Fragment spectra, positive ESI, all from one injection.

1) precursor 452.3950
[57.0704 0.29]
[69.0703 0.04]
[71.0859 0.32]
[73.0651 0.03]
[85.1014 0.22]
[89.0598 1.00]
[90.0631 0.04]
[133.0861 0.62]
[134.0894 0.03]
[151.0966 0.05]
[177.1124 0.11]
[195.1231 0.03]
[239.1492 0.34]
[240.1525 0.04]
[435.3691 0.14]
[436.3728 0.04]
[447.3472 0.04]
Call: Tentatively CCCCCCCCCCCCCCOCCOCCOCCOCCOCCO or a related isomer (C24H50O6, [M+NH4]+). Observed at 296 s.
Peak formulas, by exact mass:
435.3691 C24H51O6+
239.1492 C10H23O6+
151.0966 C6H15O4+
85.1014 C6H13+
71.0859 C5H11+
57.0704 C4H9+
Structure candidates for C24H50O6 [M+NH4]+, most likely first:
CCCCCCCCCCCCCCOCCOCCOCCOCCOCCO: 55%
not listed: 45%

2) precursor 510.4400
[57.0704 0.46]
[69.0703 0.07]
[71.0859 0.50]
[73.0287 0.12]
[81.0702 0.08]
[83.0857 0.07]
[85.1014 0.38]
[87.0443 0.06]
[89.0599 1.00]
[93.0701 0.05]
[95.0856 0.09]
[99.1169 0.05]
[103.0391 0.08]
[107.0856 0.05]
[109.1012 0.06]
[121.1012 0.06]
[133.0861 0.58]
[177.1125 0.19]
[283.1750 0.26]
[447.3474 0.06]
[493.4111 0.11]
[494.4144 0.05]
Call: Tentatively CCCCCCCCCCCCCCCOCCOCCOCCOCCOCCOCCO or a related isomer (C27H56O7, [M+NH4]+). Likely class: Organooxygen compounds. A better scan would help confirm this. Observed at 296 s.
Peak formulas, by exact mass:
493.4111 C27H57O7+
283.1750 C12H27O7+
109.1012 C8H13+
107.0856 C8H11+
103.0391 C4H7O3+
99.1169 C7H15+
95.0856 C7H11+
93.0701 C7H9+
87.0443 C4H7O2+
85.1014 C6H13+
83.0857 C6H11+
81.0702 C6H9+
73.0287 C3H5O2+
71.0859 C5H11+
69.0703 C5H9+
57.0704 C4H9+
Structure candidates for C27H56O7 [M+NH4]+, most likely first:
CCCCCCCCCCCCCCCOCCOCCOCCOCCOCCOCCO: 29%
CCCCCCCCCCCCOCCOCCOCCOCCOCCOCCOC(C)C: 4%
not listed: 67%

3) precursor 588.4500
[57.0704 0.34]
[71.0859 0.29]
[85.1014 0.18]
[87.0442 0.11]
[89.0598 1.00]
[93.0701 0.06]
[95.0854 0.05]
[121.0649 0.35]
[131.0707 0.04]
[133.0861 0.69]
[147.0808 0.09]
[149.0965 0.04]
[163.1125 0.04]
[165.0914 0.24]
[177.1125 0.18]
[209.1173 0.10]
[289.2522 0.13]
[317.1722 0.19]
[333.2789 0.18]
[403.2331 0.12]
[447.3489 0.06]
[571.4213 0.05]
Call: Tentatively CCCCCCCCCCCCc1ccc(OCCOCCOCCOCCOCCOCCOCCO)cc1 or a related isomer (C32H58O8, [M+NH4]+). Observed at 296 s.
Peak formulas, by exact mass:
571.4213 C32H59O8+
403.2331 C20H35O8+
289.2522 C20H33O+
209.1173 C12H17O3+
165.0914 C10H13O2+
163.1125 C11H15O+
149.0965 C10H13O+
147.0808 C10H11O+
131.0707 C6H11O3+
121.0649 C8H9O+
95.0854 C7H11+
93.0701 C7H9+
87.0442 C4H7O2+
85.1014 C6H13+
71.0859 C5H11+
57.0704 C4H9+
Structure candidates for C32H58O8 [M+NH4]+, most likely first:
CCCCCCCCCCCCc1ccc(OCCOCCOCCOCCOCCOCCOCCO)cc1: 9%
CCCCCCCCCCC(C)c1ccc(OCCOCCOCCOCCOCCOCCOCCO)cc1 (in silico): 3%
not listed: 88%

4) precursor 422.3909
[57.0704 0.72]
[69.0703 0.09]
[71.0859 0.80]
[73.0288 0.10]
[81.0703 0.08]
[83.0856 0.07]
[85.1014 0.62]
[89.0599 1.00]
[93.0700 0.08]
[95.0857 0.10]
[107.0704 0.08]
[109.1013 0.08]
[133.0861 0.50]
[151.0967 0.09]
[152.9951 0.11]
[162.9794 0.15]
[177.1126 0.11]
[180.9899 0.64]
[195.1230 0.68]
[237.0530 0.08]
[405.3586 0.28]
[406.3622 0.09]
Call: Low-mass fragments fit 109.1013 C8H13+, 107.0704 C4H11O3+, 95.0857 C7H11+, 93.0700 C7H9+, 89.0599 C4H9O2+, 85.1014 C6H13+, 83.0856 C6H11+, 81.0703 C6H9+, 73.0288 C3H5O2+, 71.0859 C5H11+, 69.0703 C5H9+, 57.0704 C4H9+. No confident formula. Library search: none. Observed at 296 s.

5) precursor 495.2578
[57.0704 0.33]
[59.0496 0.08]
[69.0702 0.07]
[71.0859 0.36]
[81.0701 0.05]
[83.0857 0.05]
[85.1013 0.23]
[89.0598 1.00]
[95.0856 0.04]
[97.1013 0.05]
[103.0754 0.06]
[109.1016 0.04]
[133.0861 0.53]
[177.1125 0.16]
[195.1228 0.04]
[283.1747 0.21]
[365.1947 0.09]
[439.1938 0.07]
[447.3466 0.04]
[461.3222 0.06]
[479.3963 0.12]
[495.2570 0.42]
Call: Low-mass fragments fit 97.1013 C7H13+, 89.0598 C4H9O2+, 85.1013 C6H13+, 71.0859 C5H11+, 69.0702 C5H9+, 59.0496 C3H7O+, 57.0704 C4H9+. Ranked ion formulas (unconfirmed): C26H39O9+ (score 0.22, explains 89%). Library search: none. Observed at 297 s.

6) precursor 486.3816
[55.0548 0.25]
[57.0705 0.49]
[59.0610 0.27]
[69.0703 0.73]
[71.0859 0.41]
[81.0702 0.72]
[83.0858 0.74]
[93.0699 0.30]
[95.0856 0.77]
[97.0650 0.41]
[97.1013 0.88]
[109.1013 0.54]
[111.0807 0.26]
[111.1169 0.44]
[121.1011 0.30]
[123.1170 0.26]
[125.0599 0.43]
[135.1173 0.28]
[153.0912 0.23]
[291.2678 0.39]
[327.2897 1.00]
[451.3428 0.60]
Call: Best ion formula, uncertain: C27H52NO6+. Observed at 297 s.
Peak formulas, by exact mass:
451.3428 C27H47O5+
327.2897 C20H39O3+
291.2678 C20H35O+
153.0912 C9H13O2+
135.1173 C10H15+
125.0599 C7H9O2+
123.1170 C9H15+
111.1169 C8H15+
111.0807 C7H11O+
109.1013 C8H13+
97.1013 C7H13+
97.0650 C6H9O+
95.0856 C7H11+
93.0699 C7H9+
83.0858 C6H11+
81.0702 C6H9+
71.0859 C5H11+
69.0703 C5H9+
57.0705 C4H9+
55.0548 C4H7+

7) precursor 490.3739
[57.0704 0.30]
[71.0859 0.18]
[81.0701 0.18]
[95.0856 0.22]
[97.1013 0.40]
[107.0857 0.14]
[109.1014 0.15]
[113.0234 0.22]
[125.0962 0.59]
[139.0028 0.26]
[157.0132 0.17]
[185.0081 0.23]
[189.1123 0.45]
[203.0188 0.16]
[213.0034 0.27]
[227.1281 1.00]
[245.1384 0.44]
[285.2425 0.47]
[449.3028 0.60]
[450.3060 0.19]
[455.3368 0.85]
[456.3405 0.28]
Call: Best ion formula, uncertain: C26H52NO7+. Observed at 298 s.
Peak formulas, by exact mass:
455.3368 C26H47O6+
285.2425 C17H33O3+
245.1384 C12H21O5+
227.1281 C12H19O4+
189.1123 C9H17O4+
157.0132 C6H5O5+
113.0234 C5H5O3+
109.1014 C8H13+
107.0857 C8H11+
97.1013 C7H13+
95.0856 C7H11+
81.0701 C6H9+
71.0859 C5H11+
57.0704 C4H9+

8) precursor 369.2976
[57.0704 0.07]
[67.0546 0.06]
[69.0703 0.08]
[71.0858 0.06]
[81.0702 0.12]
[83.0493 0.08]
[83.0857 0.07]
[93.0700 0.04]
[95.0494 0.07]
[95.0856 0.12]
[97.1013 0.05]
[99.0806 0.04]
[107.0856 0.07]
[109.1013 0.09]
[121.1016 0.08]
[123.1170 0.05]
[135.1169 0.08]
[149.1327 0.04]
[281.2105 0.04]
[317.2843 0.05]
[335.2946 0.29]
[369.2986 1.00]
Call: Best ion formula, uncertain: C22H41O4+. A better scan would help confirm this. Observed at 298 s.
Peak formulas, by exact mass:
369.2986 C22H41O4+ (precursor)
281.2105 C17H29O3+
149.1327 C11H17+
135.1169 C10H15+
123.1170 C9H15+
109.1013 C8H13+
107.0856 C8H11+
99.0806 C6H11O+
97.1013 C7H13+
95.0856 C7H11+
95.0494 C6H7O+
93.0700 C7H9+
83.0857 C6H11+
83.0493 C5H7O+
81.0702 C6H9+
71.0858 C5H11+
69.0703 C5H9+
67.0546 C5H7+
57.0704 C4H9+

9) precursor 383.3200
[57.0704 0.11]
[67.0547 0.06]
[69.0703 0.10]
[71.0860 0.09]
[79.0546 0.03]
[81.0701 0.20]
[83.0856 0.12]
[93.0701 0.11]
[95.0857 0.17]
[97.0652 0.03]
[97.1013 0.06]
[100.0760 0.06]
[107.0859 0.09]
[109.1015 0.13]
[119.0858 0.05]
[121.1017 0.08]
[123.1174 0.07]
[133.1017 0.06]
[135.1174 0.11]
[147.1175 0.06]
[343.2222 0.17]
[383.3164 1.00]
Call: Low-mass fragments fit 147.1175 C11H15+, 135.1174 C10H15+, 133.1017 C10H13+, 123.1174 C9H15+, 119.0858 C9H11+, 109.1015 C8H13+, 107.0859 C8H11+, 97.1013 C7H13+, 95.0857 C7H11+, 93.0701 C7H9+, 83.0856 C6H11+, 81.0701 C6H9+, 79.0546 C6H7+, 71.0860 C5H11+, 69.0703 C5H9+, 67.0547 C5H7+, 57.0704 C4H9+. No confident formula. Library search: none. Observed at 298 s.

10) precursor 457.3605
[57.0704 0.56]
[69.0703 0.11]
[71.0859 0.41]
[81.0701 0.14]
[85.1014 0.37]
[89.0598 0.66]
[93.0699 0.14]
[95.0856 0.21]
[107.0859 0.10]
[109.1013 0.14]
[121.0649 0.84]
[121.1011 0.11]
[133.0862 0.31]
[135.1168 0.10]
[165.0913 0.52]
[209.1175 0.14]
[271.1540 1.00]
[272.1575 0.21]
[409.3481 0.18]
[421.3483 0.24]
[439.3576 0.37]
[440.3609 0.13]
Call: Low-mass fragments fit 135.1168 C10H15+, 109.1013 C8H13+, 107.0859 C8H11+, 95.0856 C7H11+, 93.0699 C7H9+, 89.0598 C4H9O2+, 85.1014 C6H13+, 81.0701 C6H9+, 71.0859 C5H11+, 69.0703 C5H9+, 57.0704 C4H9+. No confident formula. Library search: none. Observed at 298 s.

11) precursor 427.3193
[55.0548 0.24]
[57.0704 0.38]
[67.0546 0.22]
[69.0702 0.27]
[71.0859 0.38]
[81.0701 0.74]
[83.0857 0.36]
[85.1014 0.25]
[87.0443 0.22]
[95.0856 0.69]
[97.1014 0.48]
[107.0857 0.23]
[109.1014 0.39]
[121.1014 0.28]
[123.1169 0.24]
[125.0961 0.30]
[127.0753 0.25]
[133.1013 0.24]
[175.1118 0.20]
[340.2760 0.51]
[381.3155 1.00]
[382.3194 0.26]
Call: Precursor loses CH2O2 to 381.3155. Ranked ion formulas (unconfirmed): C28H43O3+ (score 0.85, explains 96%); C26H44NaO3+ (score 0.15, explains 100%). If C28H43O3+: peaks explained: 381.3155 C27H41O+, 175.1118 C12H15O+, 133.1013 C10H13+, 127.0753 C7H11O2+, 123.1169 C9H15+, 109.1014 C8H13+, 107.0857 C8H11+, 97.1014 C7H13+, 95.0856 C7H11+, 87.0443 C4H7O2+, 85.1014 C6H13+, 83.0857 C6H11+, 81.0701 C6H9+, 71.0859 C5H11+, 69.0702 C5H9+, 67.0546 C5H7+, 57.0704 C4H9+, 55.0548 C4H7+. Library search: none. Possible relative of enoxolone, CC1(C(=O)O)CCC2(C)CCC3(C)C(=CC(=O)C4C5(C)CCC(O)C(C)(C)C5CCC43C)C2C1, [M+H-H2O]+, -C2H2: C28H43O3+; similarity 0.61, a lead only. Observed at 299 s.

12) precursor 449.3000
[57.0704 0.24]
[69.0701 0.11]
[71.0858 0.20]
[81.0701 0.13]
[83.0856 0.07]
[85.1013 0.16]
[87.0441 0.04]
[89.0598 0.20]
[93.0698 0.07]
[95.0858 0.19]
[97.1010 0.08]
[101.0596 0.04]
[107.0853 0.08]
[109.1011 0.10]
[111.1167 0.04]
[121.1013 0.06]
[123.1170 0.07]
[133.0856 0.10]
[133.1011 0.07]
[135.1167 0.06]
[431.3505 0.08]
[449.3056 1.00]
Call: Best ion formula, uncertain: C28H42NaO3+. A better scan would help confirm this. Observed at 299 s.
Peak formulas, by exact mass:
449.3056 C28H42NaO3+ (precursor)
135.1167 C10H15+
133.1011 C10H13+
123.1170 C9H15+
111.1167 C8H15+
109.1011 C8H13+
107.0853 C8H11+
101.0596 C5H9O2+
97.1010 C7H13+
95.0858 C7H11+
93.0698 C7H9+
87.0441 C4H7O2+
85.1013 C6H13+
83.0856 C6H11+
81.0701 C6H9+
71.0858 C5H11+
69.0701 C5H9+
57.0704 C4H9+

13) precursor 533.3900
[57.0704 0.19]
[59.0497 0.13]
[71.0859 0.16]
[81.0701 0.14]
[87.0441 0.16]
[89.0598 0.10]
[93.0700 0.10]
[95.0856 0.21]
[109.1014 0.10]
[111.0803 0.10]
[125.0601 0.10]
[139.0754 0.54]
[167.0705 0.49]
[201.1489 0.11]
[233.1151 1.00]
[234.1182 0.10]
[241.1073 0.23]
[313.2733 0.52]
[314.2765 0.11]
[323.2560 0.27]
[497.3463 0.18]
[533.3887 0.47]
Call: Low-mass fragments fit 109.1014 C8H13+, 95.0856 C7H11+, 93.0700 C7H9+, 89.0598 C4H9O2+, 87.0441 C4H7O2+, 81.0701 C6H9+, 71.0859 C5H11+, 59.0497 C3H7O+, 57.0704 C4H9+. No confident formula. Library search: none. Observed at 299 s.

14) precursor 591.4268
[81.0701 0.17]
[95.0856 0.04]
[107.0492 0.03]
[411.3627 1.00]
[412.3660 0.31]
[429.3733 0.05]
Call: Tentatively CCC(CCC(C)C1CCC2C3C(=O)C=C4CC(OC5OC(CO)C(O)C(O)C5O)CCC4(C)C3CCC12C)C(C)C or a related isomer (C35H58O7, [M+H]+). Likely class: Steroids and steroid derivatives. Observed at 299 s.
Peak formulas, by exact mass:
429.3733 C29H49O2+
411.3627 C29H47O+
81.0701 C6H9+
Structure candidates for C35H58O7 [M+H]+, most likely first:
CCC(CCC(C)C1CCC2C3C(=O)C=C4CC(OC5OC(CO)C(O)C(O)C5O)CCC4(C)C3CCC12C)C(C)C: 67%
not listed: 33%

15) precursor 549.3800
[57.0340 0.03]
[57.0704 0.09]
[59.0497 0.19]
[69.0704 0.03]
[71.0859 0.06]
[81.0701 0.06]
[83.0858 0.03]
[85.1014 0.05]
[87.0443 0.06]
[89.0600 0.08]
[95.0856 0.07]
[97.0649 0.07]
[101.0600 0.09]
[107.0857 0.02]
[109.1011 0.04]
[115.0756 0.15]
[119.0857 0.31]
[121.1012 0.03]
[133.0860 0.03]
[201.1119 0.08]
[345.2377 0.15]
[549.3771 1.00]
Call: Ion C30H54NaO7+, likely [M+Na]+ of C30H54O7; structure open. Another ion of the same compound would help confirm this. Observed at 300 s.
Peak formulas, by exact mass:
549.3771 C30H54NaO7+ (precursor)
201.1119 C10H17O4+
119.0857 C9H11+
115.0756 C6H11O2+
109.1011 C8H13+
107.0857 C8H11+
101.0600 C5H9O2+
97.0649 C6H9O+
95.0856 C7H11+
87.0443 C4H7O2+
85.1014 C6H13+
83.0858 C6H11+
81.0701 C6H9+
71.0859 C5H11+
69.0704 C5H9+
59.0497 C3H7O+
57.0704 C4H9+
57.0340 C3H5O+

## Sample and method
Organism or sample type: Homo sapiens
Acquired on: Q Exactive
Time: day 3
Method: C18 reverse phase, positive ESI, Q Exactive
Material: arm skin swab
Extract: ethanol-water (9:1)
